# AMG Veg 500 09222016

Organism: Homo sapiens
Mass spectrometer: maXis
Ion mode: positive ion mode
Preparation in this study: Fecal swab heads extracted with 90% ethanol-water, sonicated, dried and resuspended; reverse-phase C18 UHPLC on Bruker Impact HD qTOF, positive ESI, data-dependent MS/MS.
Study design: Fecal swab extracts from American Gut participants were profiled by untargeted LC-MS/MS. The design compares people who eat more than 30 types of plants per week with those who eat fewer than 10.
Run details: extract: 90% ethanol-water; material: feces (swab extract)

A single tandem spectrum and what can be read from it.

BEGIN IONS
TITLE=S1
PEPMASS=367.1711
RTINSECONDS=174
98.104 5
107.051 5
165.126 10
247.130 9 C13H20NaO3+ loss of C4H8O4
307.109 9
307.149 49 C15H24NaO5+ loss of C2H4O2
308.162 6 C17H24O5+•
349.265 5
365.186 9
367.171 100 C17H28NaO7+ (precursor)
END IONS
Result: Ion formula probably C17H28NaO7+. A better scan would help confirm this. Estimated probability 0.78.
